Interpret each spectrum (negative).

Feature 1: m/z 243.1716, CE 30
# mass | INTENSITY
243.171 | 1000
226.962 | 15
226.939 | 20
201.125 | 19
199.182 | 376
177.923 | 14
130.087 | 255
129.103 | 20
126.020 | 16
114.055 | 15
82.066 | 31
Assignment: C12H23N2O3-; most likely C12H24N2O3 as [M-H]-. No structure assigned. Class: Carboxylic acids and derivatives. Elutes at 3.3 min.
Structure candidates for C12H24N2O3 [M-H]-, most likely first: Leucylleucine, CC(C)CC(N)C(=O)NC(CC(C)C)C(=O)O 30% | H-Leu-Ile-OH, CCC(C)C(NC(=O)C(N)CC(C)C)C(=O)O 13% | H-Ile-Leu-OH, CCC(C)C(N)C(=O)NC(CC(C)C)C(=O)O 5% | Isoleucylisoleucine, CCC(C)C(N)C(=O)NC(C(=O)O)C(C)CC 4% | not listed 48%
Peak assignments: 82.066 = C5H8N- | 126.020 = C5H4NO3- | 129.103 = C6H13N2O- | 130.087 = C6H12NO2- | 199.182 = C11H23N2O- loss of CO2 | 201.125 = C9H17N2O3- loss of C3H6 | 243.171 = C12H23N2O3- (precursor)

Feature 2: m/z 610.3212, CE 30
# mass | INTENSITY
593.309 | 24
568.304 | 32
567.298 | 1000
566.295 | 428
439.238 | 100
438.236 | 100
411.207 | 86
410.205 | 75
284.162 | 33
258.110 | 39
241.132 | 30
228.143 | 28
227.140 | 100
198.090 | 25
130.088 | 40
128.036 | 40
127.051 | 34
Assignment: Ion formula C27H44N7O9-; adduct and structure open. This scan alone may not settle the call. Elutes at 3.4 min.

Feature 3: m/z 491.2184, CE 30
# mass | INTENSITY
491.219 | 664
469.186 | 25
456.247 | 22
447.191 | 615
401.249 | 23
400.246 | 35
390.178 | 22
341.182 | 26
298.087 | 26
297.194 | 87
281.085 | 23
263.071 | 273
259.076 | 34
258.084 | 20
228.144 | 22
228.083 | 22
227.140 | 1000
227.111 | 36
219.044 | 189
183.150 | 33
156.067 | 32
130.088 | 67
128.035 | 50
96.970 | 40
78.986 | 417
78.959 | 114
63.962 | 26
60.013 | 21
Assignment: Formula candidates: C20H35N4O8S- (84% of fragment height). Low-mass fragments fit 130.088 C6H12NO2-, 128.035 C5H6NO3-. Elutes at 3.4 min.

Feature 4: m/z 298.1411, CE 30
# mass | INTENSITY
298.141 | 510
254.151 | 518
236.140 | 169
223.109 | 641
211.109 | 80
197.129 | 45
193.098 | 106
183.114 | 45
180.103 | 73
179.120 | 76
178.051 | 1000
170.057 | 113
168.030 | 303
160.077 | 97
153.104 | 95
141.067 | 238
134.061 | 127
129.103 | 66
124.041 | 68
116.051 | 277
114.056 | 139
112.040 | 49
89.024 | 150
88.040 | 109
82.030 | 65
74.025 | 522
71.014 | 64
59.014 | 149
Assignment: Tentative composition C13H20N3O5-. Elutes at 3.4 min.
Peak assignments: 59.014 = C2H3O2- | 71.014 = C3H3O2- | 74.025 = C2H4NO2- | 82.030 = C4H4NO- | 88.040 = C3H6NO2- | 89.024 = C3H5O3- | 112.040 = C5H6NO2- | 114.056 = C5H8NO2- | 116.051 = C8H6N- | 124.041 = C6H6NO2- | 129.103 = C6H13N2O- | 134.061 = C8H8NO- | 141.067 = C6H9N2O2- | 153.104 = C8H13N2O- | 160.077 = C10H10NO- | 168.030 = C7H6NO4- | 170.057 = C6H8N3O3- | 178.051 = C9H8NO3- | 179.120 = C10H15N2O- | 180.103 = C10H14NO2- | 183.114 = C9H15N2O2- | 193.098 = C10H13N2O2- | 197.129 = C10H17N2O2- | 211.109 = C10H15N2O3- loss of C3H5NO2 | 223.109 = C11H15N2O3- loss of C2H5NO2 | 236.140 = C12H18N3O2- loss of CH2O3 | 254.151 = C12H20N3O3- loss of CO2 | 298.141 = C13H20N3O5- (precursor)

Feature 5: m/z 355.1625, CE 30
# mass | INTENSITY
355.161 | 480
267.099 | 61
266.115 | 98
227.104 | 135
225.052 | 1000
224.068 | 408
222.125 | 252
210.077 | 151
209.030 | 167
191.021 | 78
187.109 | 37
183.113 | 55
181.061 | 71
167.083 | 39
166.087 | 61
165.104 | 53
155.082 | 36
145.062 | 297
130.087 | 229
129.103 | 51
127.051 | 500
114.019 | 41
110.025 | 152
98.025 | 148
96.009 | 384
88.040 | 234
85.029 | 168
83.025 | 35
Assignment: C15H23N4O6-; most likely C15H24N4O6 as [M-H]-. No structure assigned. This scan alone may not settle the call. Elutes at 3.4 min.
Structure candidates for C15H24N4O6 [M-H]-, most likely first: CC(NC(=O)C1CCC(=O)N1)C(=O)NCC(=O)NC(C(=O)O)C(C)C (in silico) 12% | not listed 88%
Peak assignments: 85.029 = C4H5O2- | 88.040 = C3H6NO2- | 96.009 = C4H2NO2- | 98.025 = C4H4NO2- | 110.025 = C5H4NO2- | 114.019 = C4H4NO3- | 127.051 = C5H7N2O2- | 129.103 = C6H13N2O- | 130.087 = C6H12NO2- | 145.062 = C5H9N2O3- | 165.104 = C9H13N2O- | 166.087 = C9H12NO2- | 181.061 = C8H9N2O3- | 183.113 = C9H15N2O2- | 210.077 = C10H12NO4- | 222.125 = C11H16N3O2- | 224.068 = C9H10N3O4- | 225.052 = C9H9N2O5- | 227.104 = C10H15N2O4- | 266.115 = C12H16N3O4- loss of C3H7NO2 | 267.099 = C12H15N2O5- loss of C3H8N2O | 355.161 = C15H23N4O6- (precursor)

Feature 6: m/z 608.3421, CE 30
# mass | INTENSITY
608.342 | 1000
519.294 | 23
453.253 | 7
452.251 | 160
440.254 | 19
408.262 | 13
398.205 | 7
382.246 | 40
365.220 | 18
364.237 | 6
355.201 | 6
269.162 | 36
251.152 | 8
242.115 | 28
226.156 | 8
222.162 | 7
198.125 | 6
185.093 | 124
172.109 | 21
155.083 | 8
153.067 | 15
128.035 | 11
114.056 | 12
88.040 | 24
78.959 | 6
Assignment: C28H46N7O8-; most likely C28H47N7O8 as [M-H]-. No structure assigned. Class: Polypeptides. Elutes at 3.4 min.
Peak assignments: 88.040 = C3H6NO2- | 114.056 = C5H8NO2- | 128.035 = C5H6NO3- | 153.067 = C7H9N2O2- | 155.083 = C7H11N2O2- | 172.109 = C7H14N3O2- | 185.093 = C8H13N2O3- | 226.156 = C11H20N3O2- | 242.115 = C10H16N3O4- | 251.152 = C12H19N4O2- | 365.220 = C18H29N4O4- | 382.246 = C18H32N5O4- | 398.205 = C17H28N5O6- | 408.262 = C20H34N5O4- | 452.251 = C21H34N5O6- | 519.294 = C25H39N6O6- loss of C3H7NO2 | 608.342 = C28H46N7O8- (precursor)

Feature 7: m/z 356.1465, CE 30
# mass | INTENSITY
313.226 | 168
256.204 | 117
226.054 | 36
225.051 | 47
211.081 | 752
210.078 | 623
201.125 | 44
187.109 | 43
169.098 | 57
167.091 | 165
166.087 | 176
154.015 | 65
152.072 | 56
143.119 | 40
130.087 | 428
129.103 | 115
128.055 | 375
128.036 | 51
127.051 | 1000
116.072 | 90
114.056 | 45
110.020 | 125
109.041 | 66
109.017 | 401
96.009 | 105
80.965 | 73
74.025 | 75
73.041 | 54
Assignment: C15H22N3O7-; most likely C15H23N3O7 as [M-H]-. No structure assigned. Elutes at 3.4 min.
Peak assignments: 73.041 = C2H5N2O- | 74.025 = C2H4NO2- | 96.009 = C4H2NO2- | 109.017 = C5H3NO2-• | 109.041 = C5H5N2O- | 114.056 = C5H8NO2- | 116.072 = C5H10NO2- | 127.051 = C5H7N2O2- | 128.036 = C5H6NO3- | 129.103 = C6H13N2O- | 130.087 = C6H12NO2- | 143.119 = C7H15N2O- | 152.072 = C8H10NO2- | 154.015 = C6H4NO4- | 166.087 = C9H12NO2- | 169.098 = C8H13N2O2- | 187.109 = C8H15N2O3- | 201.125 = C9H17N2O3- | 210.078 = C10H12NO4- | 225.051 = C9H9N2O5-

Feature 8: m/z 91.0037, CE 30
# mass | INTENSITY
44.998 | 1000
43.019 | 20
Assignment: Ion formula C2H3O4-; adduct and structure open. This scan alone may not settle the call. Elutes at 3.4 min.
Peak assignments: 44.998 = CHO2- loss of CH2O2

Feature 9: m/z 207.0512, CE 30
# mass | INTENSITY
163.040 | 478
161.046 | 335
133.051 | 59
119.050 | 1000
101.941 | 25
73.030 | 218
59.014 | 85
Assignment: Ion formula C7H11O7-; adduct and structure open. Some main peaks are unassigned, so the spectrum may be mixed. Elutes at 3.5 min.

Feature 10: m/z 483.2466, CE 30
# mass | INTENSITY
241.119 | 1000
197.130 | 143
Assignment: Tentative composition C22H35N4O8-. Elutes at 3.5 min.
Peak assignments: 197.130 = C10H17N2O2- | 241.119 = C11H17N2O4-

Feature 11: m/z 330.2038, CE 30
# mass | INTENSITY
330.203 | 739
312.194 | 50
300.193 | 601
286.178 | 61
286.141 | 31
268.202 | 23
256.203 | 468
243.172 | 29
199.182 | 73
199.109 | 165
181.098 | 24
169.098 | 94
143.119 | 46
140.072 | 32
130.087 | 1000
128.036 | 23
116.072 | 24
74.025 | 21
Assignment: Tentatively Ser-Leu-Ile, CCC(C)C(NC(=O)C(CC(C)C)NC(=O)C(N)CO)C(=O)O or a related isomer (C15H29N3O5, [M-H]-). Class: Carboxylic acids and derivatives. Elutes at 3.5 min.
Structure candidates for C15H29N3O5 [M-H]-, most likely first: Ser-Leu-Leu, CC(C)CC(NC(=O)C(CC(C)C)NC(=O)C(N)CO)C(=O)O 6% | Ser-Ile-Leu, CCC(C)C(NC(=O)C(N)CO)C(=O)NC(CC(C)C)C(=O)O 5% | Ser-Ile-Ile, CCC(C)C(NC(=O)C(NC(=O)C(N)CO)C(C)CC)C(=O)O 4% | Ser-Leu-Ile, CCC(C)C(NC(=O)C(CC(C)C)NC(=O)C(N)CO)C(=O)O 4% | not listed 81%
Peak assignments: 130.087 = C6H12NO2- | 143.119 = C7H15N2O- | 169.098 = C8H13N2O2- | 199.109 = C9H15N2O3- | 199.182 = C11H23N2O- | 256.203 = C13H26N3O2- loss of C2H2O3 | 286.178 = C13H24N3O4- loss of C2H4O | 300.193 = C14H26N3O4- loss of CH2O | 330.203 = C15H28N3O5- (precursor)

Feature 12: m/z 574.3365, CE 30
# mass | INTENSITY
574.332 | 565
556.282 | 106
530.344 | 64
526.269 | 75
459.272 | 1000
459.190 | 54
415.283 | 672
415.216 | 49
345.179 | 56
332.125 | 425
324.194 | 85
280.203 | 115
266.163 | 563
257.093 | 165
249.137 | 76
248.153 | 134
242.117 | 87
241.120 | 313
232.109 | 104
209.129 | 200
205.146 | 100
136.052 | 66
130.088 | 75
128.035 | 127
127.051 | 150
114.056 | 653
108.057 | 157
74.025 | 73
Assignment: Formula candidates: C28H44N7O6- (97% of fragment height). Low-mass fragments fit 130.088 C6H12NO2-, 128.035 C5H6NO3-, 127.051 C5H7N2O2-, 114.056 C5H8NO2-, 108.057 C5H6N3-, 74.025 C2H4NO2-. Elutes at 3.5 min.

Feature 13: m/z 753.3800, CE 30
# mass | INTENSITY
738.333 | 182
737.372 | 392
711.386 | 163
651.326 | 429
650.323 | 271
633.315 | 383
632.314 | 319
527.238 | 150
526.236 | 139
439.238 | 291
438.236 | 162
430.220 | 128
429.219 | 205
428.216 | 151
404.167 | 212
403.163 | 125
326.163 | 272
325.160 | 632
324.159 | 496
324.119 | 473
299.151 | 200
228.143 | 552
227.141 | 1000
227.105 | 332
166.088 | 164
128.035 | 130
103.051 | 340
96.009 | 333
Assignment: C33H53N8O12-; most likely C33H54N8O12 as [M-H]-. No structure assigned. This scan alone may not settle the call. Elutes at 3.6 min.
Peak assignments: 96.009 = C4H2NO2- | 103.051 = C3H7N2O2- | 128.035 = C5H6NO3- | 166.088 = C9H12NO2- | 227.141 = C11H19N2O3- | 324.119 = C14H18N3O6- | 324.159 = C18H20N4O2-• | 404.167 = C16H26N3O9- | 438.236 = C20H32N5O6- | 439.238 = C26H33NO5-• | 650.323 = C25H46N8O12-•

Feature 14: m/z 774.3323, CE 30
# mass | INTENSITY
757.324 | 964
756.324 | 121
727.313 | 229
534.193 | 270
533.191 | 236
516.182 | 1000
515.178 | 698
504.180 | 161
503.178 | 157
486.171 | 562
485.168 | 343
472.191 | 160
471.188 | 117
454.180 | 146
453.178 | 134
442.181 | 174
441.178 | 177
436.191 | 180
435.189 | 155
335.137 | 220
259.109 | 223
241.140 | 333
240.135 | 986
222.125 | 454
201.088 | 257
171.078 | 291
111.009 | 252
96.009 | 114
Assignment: C35H48N7O13-; most likely C35H49N7O13 as [M-H]-. No structure assigned. This scan alone may not settle the call. Elutes at 3.6 min.
Peak assignments: 96.009 = C4H2NO2- | 111.009 = C5H3O3- | 171.078 = C7H11N2O3- | 201.088 = C8H13N2O4- | 222.125 = C11H16N3O2- | 240.135 = C11H18N3O3- | 259.109 = C14H15N2O3- | 335.137 = C15H19N4O5- | 435.189 = C20H27N4O7- | 441.178 = C22H25N4O6- | 453.178 = C23H25N4O6- | 454.180 = C15H28N5O11- | 486.171 = C18H26N6O10-• | 504.180 = C29H28O8-• | 516.182 = C19H28N6O11-•

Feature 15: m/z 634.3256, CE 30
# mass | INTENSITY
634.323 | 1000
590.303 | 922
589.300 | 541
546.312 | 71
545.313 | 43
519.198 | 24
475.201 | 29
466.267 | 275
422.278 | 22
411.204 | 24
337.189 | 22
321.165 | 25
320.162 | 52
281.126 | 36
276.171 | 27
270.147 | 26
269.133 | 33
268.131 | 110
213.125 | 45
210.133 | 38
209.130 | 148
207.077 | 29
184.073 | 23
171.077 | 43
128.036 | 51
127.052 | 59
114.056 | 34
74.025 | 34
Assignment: Ion formula C34H44N5O7-; adduct and structure open. This scan alone may not settle the call. Elutes at 3.6 min.

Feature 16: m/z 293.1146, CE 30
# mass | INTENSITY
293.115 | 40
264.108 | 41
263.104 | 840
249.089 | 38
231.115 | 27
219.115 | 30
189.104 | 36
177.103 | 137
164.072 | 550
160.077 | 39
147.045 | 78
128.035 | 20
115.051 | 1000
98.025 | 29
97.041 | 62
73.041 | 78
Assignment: [M-H]- of C14H18N2O5; probably CC(=O)NC(CO)C(=O)NC(Cc1ccccc1)C(=O)O or a near isomer. Class: Carboxylic acids and derivatives. Elutes at 3.6 min.
Structure candidates for C14H18N2O5 [M-H]-, most likely first: CC(=O)NC(CO)C(=O)NC(Cc1ccccc1)C(=O)O 78% | not listed 22%
Peak assignments: 73.041 = C2H5N2O- | 97.041 = C4H5N2O- | 115.051 = C4H7N2O2- | 147.045 = C9H7O2- | 164.072 = C9H10NO2- | 177.103 = C10H13N2O- | 263.104 = C13H15N2O4- loss of CH2O | 293.115 = C14H17N2O5- (precursor)

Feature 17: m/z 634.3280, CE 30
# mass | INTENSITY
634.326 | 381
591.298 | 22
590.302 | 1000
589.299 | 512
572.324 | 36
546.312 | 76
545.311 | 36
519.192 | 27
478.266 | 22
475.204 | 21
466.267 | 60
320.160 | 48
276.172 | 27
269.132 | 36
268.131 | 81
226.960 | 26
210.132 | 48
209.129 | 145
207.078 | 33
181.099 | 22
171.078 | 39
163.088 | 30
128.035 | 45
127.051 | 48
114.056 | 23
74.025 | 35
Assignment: Ion formula C30H45N6O9-; adduct and structure open. What was isolated is the M+1 isotope of that ion. Elutes at 3.6 min.

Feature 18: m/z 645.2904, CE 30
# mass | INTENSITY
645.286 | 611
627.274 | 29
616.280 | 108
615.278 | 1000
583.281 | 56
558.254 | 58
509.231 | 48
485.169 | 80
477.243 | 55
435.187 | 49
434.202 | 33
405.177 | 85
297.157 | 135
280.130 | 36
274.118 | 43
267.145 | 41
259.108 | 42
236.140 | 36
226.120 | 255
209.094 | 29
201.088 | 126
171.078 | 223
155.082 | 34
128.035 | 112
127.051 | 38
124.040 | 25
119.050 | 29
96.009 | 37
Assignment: C30H41N6O10-; most likely C30H42N6O10 as [M-H]-. No structure assigned. Elutes at 3.6 min.
Structure candidates for C30H42N6O10 [M-H]-, most likely first: CC(NC(=O)C(NC(=O)C1CCC(=O)N1)C(C)C)C(=O)NC(Cc1ccc(O)cc1)C(=O)N1CCCC1C(=O)NC(CO)C(=O)O (in silico) 18% | not listed 82%
Peak assignments: 128.035 = C5H6NO3- | 171.078 = C7H11N2O3- | 201.088 = C8H13N2O4- | 226.120 = C10H16N3O3- | 259.108 = C14H15N2O3- | 297.157 = C13H21N4O4- | 485.169 = C23H25N4O8- | 615.278 = C29H39N6O9- loss of CH2O | 645.286 = C30H41N6O10- (precursor)

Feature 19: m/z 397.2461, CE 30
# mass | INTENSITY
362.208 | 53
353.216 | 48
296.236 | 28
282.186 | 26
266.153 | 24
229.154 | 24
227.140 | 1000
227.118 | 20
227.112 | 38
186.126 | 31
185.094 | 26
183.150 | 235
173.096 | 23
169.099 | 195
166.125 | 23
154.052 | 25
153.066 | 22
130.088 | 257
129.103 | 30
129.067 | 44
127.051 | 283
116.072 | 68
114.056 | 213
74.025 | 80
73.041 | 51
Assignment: Formula candidates: C19H33N4O5- (86% of fragment height). If right, neutral C19H34N4O5, [M-H]-. Assuming C19H33N4O5-: main product ions: 362.208 C19H28N3O4-, 227.140 C11H19N2O3-, 183.150 C10H19N2O-, 169.099 C8H13N2O2-, 130.088 C6H12NO2-, 129.067 C5H9N2O2-, 127.051 C5H7N2O2-, 116.072 C5H10NO2-, 114.056 C5H8NO2-, 74.025 C2H4NO2-, 73.041 C2H5N2O-. Elutes at 3.6 min.

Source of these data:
Sample origin: Lacticaseibacillus casei
Mass spectrometer: Thermo Orbitrap Exploris 120
Preparation in this study: Cells grown overnight in MRS, treated with 1.5 mM H2O2 for 2 h at 37 C, washed, pelleted. UPLC (HSS T3 reversed phase) with Orbitrap Exploris 120, positive and negative modes, DDA.
Study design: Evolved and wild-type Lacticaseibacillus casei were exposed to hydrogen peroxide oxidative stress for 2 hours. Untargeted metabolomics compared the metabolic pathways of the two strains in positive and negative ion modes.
Genotype: evolved strain
Method: negative ion mode, reversed phase
Time: 2 hours
Treatment: hydrogen peroxide oxidative stress
Medium: MRS
Material: bacterial cells
Dose: 1.5 mM
Project: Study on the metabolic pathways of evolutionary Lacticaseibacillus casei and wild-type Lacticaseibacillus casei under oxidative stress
